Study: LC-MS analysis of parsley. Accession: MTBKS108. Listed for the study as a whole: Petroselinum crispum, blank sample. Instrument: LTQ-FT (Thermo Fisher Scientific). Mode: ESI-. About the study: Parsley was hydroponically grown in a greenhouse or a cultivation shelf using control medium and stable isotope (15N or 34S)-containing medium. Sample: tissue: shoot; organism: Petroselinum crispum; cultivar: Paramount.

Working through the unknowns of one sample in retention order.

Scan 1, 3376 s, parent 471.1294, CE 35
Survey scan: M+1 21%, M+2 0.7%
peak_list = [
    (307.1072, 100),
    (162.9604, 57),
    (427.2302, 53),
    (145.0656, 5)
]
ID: Composition C24H23O10-; not identified further. A better scan would help confirm this. Much of the strong signal is not assigned to this ion.

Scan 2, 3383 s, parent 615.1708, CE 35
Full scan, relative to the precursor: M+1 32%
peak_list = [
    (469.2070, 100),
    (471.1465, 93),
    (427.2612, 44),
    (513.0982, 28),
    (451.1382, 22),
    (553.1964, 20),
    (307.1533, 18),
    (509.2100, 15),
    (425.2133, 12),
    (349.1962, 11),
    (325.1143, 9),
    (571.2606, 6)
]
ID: Composition C30H31O14-; not identified further. A better scan would help confirm this. Much of the strong signal is not assigned to this ion.

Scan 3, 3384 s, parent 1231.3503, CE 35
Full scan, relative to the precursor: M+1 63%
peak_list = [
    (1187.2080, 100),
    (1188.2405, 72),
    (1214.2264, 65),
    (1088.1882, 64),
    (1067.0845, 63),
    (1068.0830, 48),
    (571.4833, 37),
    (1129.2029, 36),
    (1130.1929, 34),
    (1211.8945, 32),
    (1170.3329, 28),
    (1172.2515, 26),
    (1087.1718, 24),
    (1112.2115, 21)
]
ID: Composition C60H63O28-; not identified further. This ion alone may not settle the call. Much of the strong signal is not assigned to this ion.

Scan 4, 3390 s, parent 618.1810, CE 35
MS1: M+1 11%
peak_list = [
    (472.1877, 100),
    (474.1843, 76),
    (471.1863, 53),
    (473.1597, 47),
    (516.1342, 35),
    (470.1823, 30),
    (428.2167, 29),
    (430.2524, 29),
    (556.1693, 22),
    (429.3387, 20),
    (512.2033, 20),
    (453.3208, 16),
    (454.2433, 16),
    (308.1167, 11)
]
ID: Candidate ion formulas, none certain: C21H38N3O14P2- (score 0.11, explains 86%).

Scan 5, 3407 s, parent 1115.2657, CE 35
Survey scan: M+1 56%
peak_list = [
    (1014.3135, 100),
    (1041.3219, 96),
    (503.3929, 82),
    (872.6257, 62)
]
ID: Best ion formula, uncertain: C54H51O26-. This ion alone may not settle the call. Much of the strong signal is not assigned to this ion.

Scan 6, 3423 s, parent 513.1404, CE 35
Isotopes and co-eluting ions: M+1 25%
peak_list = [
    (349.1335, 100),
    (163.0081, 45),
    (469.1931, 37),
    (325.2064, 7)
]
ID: Composition C26H25O11-; not identified further. A better scan would help confirm this. Much of the strong signal is not assigned to this ion.

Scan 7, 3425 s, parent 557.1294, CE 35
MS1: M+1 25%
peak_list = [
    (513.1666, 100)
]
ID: Best ion formula, uncertain: C27H25O13-. A better scan would help confirm this. Much of the strong signal is not assigned to this ion.

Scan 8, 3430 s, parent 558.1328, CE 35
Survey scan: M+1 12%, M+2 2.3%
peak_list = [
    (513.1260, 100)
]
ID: Best ion formula, uncertain: C27H25O13-. What was isolated is the M+1 isotope of that ion.

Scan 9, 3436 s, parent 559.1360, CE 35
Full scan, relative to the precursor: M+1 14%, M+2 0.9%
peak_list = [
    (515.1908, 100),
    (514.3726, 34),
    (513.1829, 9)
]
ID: Best ion formula, uncertain: C27H25O13-. What was isolated is the M+2 isotope of that ion.

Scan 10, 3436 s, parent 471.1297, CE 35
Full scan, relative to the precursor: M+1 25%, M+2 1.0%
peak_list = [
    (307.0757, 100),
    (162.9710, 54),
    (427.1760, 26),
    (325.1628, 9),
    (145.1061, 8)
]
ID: [M-H]- of C24H24O10; a weak lead is O=C(C=Cc1ccc(O)cc1)OCC1OC(OC(=O)C=Cc2ccc(O)cc2)C(O)C(O)C1O or something close to it. A better scan would help confirm this.

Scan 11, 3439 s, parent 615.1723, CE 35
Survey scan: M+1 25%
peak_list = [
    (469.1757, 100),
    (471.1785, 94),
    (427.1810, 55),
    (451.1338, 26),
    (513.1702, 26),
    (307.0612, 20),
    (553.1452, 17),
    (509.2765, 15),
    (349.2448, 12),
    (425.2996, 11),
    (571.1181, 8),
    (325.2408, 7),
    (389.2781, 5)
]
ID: Composition C30H31O14-; not identified further. A better scan would help confirm this.

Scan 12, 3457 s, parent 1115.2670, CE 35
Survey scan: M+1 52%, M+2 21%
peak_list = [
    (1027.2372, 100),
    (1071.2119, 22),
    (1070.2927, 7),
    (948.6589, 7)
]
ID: Best ion formula, uncertain: C54H51O26-. This ion alone may not settle the call.
Fragment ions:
1027.2372 C47H47O26- (loss of C7H4)

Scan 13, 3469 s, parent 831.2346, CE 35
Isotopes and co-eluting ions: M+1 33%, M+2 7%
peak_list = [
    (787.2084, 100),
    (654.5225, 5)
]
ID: Best ion formula, uncertain: C39H43O20-. A better scan would help confirm this.
Fragment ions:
787.2084 C37H39O19- (loss of C2H4O)

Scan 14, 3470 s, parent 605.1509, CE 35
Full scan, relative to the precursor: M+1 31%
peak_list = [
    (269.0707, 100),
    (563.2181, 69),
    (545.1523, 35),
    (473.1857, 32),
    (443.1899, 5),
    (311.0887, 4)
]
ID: Composition C28H29O15-; not identified further. A better scan would help confirm this. Much of the strong signal is not assigned to this ion.

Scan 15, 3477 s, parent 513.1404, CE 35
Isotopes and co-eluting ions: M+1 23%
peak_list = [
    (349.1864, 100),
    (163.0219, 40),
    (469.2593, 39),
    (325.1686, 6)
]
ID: Composition C26H25O11-; not identified further. A better scan would help confirm this. Much of the strong signal is not assigned to this ion.

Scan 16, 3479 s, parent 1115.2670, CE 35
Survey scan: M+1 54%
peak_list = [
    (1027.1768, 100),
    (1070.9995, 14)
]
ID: Best ion formula, uncertain: C54H51O26-. This ion alone may not settle the call.
Fragment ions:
1027.1768 C49H39O25- (loss of C5H12O)

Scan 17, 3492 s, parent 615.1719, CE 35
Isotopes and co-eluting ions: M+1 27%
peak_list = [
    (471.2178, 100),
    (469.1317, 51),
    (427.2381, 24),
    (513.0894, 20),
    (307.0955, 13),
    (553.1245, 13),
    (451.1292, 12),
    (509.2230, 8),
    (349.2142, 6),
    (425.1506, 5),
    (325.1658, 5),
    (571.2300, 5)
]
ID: Composition C30H31O14-; not identified further. A better scan would help confirm this. Much of the strong signal is not assigned to this ion.

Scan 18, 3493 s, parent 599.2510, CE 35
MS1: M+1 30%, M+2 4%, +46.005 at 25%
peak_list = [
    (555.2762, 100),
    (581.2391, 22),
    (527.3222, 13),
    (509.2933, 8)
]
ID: Losses from the precursor: H2O to 581.2391. Candidate ion formulas, none certain: C35H40N2O3PS- (score 0.14, explains 80%).

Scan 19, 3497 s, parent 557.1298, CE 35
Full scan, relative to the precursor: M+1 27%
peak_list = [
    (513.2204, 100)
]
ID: Best ion formula, uncertain: C27H25O13-. A better scan would help confirm this. Much of the strong signal is not assigned to this ion.

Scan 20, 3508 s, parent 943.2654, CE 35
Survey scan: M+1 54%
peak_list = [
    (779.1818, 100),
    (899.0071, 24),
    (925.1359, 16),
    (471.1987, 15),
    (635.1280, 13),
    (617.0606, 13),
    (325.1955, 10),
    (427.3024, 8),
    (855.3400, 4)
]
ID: Best ion formula, uncertain: C48H47O20-.
Fragment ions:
325.1955 C25H25-
471.1987 C33H27O3-
617.0606 C23H21O20-
635.1280 C28H27O17-
779.1818 C38H35O18-

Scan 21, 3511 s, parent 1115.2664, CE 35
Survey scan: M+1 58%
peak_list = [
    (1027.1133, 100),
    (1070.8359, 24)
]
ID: Best ion formula, uncertain: C54H51O26-. This ion alone may not settle the call. Much of the strong signal is not assigned to this ion.

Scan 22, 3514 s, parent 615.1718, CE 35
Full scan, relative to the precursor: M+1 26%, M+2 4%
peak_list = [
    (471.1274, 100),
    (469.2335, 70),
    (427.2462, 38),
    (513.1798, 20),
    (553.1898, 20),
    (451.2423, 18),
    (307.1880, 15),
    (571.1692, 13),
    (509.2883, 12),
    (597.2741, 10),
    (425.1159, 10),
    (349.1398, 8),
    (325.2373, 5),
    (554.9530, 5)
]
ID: Composition C30H31O14-; not identified further. A better scan would help confirm this. Much of the strong signal is not assigned to this ion.

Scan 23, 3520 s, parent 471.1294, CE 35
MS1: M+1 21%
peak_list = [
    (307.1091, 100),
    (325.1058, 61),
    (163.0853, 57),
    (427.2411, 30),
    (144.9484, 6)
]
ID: Composition C24H23O10-; not identified further. A better scan would help confirm this. Much of the strong signal is not assigned to this ion.

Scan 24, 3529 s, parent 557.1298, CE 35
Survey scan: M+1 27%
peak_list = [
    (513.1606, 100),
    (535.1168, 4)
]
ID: Best ion formula, uncertain: C27H25O13-. A better scan would help confirm this. Much of the strong signal is not assigned to this ion.

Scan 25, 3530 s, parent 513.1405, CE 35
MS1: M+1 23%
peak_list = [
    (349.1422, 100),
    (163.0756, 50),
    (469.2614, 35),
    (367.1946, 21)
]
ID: Composition C26H25O11-; not identified further. A better scan would help confirm this.

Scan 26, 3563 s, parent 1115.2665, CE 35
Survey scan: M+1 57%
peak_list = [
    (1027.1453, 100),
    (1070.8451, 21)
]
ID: Best ion formula, uncertain: C54H51O26-. This ion alone may not settle the call. Much of the strong signal is not assigned to this ion.

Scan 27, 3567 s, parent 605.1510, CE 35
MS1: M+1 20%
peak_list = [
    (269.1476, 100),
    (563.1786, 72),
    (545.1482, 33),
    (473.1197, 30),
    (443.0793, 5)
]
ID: Composition C28H29O15-; not identified further. A better scan would help confirm this. Much of the strong signal is not assigned to this ion.

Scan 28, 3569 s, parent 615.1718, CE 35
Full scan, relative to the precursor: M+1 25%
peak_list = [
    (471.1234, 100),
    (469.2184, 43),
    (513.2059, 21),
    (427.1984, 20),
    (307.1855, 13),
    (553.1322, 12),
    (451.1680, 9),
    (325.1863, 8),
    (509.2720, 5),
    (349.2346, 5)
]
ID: Composition C30H31O14-; not identified further. A better scan would help confirm this. Much of the strong signal is not assigned to this ion.

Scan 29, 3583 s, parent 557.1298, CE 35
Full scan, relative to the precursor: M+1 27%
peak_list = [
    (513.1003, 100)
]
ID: Best ion formula, uncertain: C27H25O13-. A better scan would help confirm this.
